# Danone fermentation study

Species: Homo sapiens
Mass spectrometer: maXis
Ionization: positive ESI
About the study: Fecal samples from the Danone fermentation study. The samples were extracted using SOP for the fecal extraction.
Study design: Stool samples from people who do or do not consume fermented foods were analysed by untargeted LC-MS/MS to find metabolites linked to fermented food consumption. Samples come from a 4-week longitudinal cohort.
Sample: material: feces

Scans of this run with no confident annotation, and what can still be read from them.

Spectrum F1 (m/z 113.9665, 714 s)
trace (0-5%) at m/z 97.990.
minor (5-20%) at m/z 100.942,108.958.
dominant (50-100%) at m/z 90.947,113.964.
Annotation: Reads as inorganic or metal-containing ion. This scan alone may not settle the call. Estimated probability 0.78.

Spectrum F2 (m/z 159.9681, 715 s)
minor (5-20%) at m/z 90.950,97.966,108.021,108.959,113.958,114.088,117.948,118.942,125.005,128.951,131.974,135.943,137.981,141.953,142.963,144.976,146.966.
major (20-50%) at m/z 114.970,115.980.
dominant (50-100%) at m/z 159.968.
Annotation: Reads as inorganic or metal-containing ion. Estimated probability 0.65.

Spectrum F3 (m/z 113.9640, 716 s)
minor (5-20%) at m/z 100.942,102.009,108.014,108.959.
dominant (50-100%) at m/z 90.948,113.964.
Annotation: Reads as inorganic or metal-containing ion. Estimated probability 0.80.

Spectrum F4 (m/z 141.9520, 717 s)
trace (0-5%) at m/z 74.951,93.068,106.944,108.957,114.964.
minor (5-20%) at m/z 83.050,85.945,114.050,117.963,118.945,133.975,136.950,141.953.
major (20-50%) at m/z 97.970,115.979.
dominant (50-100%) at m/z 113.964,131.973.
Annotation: Reads as inorganic or metal-containing ion. Estimated probability 0.80.

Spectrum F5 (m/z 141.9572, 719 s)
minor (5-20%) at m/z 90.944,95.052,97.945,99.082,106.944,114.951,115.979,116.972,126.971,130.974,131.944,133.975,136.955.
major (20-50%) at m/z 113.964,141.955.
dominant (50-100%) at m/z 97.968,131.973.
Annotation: Reads as inorganic or metal-containing ion. Estimated probability 0.80.

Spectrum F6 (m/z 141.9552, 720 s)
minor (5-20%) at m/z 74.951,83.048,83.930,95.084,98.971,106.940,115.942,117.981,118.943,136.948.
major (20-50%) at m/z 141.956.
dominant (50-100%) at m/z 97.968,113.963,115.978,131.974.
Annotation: Reads as inorganic or metal-containing ion. Estimated probability 0.80.

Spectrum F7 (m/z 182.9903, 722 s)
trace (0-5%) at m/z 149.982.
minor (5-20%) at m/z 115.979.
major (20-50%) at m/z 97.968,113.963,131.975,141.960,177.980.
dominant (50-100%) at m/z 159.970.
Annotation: Reads as inorganic or metal-containing ion. Estimated probability 0.80.

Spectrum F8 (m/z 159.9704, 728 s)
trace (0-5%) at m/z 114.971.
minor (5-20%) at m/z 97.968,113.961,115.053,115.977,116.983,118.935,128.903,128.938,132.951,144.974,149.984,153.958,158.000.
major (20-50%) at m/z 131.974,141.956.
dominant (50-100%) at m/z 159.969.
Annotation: Tentative composition C4H2NO4S+. This scan alone may not settle the call.

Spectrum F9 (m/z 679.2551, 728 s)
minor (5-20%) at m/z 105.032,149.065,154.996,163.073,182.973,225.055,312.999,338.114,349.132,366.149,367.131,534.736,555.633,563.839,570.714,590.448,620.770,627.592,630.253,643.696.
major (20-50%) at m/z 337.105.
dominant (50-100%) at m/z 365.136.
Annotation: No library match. Ranked ion formulas (unconfirmed): C36H38F3N4O4S+ (score 0.12, explains 62%).

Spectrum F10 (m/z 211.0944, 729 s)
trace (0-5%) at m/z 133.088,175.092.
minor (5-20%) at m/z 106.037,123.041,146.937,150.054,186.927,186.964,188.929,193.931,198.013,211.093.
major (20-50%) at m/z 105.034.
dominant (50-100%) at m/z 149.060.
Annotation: Tentative composition C9H16NaO4+. This scan alone may not settle the call.

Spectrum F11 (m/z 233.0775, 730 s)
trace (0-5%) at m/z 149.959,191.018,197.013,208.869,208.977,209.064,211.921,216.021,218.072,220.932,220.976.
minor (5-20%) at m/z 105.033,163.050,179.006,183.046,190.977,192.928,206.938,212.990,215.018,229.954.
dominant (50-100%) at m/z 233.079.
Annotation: Tentative composition C11H14NaO4+. This scan alone may not settle the call.

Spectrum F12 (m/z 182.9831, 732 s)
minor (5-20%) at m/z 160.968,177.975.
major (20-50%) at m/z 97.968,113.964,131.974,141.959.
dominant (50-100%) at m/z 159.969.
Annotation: Reads as inorganic or metal-containing ion. Estimated probability 0.80.

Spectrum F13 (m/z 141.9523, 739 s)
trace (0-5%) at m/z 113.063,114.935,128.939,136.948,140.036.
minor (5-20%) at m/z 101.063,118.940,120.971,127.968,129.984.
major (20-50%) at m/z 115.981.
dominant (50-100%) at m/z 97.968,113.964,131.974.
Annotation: Reads as inorganic or metal-containing ion. Estimated probability 0.80.

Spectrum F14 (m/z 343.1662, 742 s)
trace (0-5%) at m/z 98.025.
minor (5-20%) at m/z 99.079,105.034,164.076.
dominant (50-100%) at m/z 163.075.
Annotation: Tentative composition C19H23N2O4+. This scan alone may not settle the call. Estimated probability 0.80.
Fragment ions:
  163.075 C10H11O2+
  105.034 C7H5O+

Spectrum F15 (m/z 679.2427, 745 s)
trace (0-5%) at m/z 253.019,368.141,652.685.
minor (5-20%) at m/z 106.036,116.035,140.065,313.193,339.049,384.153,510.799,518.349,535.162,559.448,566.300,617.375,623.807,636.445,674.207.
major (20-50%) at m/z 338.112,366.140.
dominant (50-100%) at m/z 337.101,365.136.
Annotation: Likely formula C35H34N8O5S ([M+H]+, ion C35H35N8O5S+). This scan alone may not settle the call. Estimated probability 0.72.
Fragment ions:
  384.153 C24H22N3S+
  116.035 C4H6NO3+
Structure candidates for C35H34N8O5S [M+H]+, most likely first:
  21% [C-]#[N+]C(=Cc1cc2c(s1)-c1ccc(N(C)CCOC(=O)NCc3ccc(COc4nc(N)nc5nc[nH]c45)cc3)cc1C2(C)C)C(=O)OC
  9% COC(=O)C(C#N)=Cc1cc2c(s1)-c1ccc(N(C)CCOC(=O)NCc3ccc(COc4nc(N)nc5nc[nH]c45)cc3)cc1C2(C)C
  70% other

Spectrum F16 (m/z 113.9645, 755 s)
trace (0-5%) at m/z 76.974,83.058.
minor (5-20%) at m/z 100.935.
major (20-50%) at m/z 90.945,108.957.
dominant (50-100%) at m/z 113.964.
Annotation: Probably not a sample metabolite as such: iron adduct ion, FeC2H4NO+. This scan alone may not settle the call. Estimated probability 0.94.

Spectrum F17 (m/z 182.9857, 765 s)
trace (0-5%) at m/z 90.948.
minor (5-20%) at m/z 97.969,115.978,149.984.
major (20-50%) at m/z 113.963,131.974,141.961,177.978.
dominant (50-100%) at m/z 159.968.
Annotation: Reads as inorganic or metal-containing ion. Estimated probability 0.80.

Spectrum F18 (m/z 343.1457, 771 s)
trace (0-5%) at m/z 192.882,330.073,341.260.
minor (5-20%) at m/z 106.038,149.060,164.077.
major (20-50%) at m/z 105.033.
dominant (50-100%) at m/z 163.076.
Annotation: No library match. Ranked ion formulas (unconfirmed): C21H24ClO2+ (score 0.25, explains 44%).

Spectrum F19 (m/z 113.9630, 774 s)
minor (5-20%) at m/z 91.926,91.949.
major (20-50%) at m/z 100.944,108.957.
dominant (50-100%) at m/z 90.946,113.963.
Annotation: Reads as inorganic or metal-containing ion. Estimated probability 0.80.

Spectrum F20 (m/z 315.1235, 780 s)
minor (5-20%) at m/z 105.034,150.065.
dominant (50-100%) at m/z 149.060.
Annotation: [M+H]+ of C18H18O5; probably Diethylene glycol dibenzoate, O=C(OCCOCCOC(=O)c1ccccc1)c1ccccc1 or a near isomer. Estimated probability 0.89.
Fragment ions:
  149.060 C9H9O2+
  105.034 C7H5O+
Structure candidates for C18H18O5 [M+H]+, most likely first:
  42% Diethylene glycol dibenzoate, O=C(OCCOCCOC(=O)c1ccccc1)c1ccccc1
  58% other
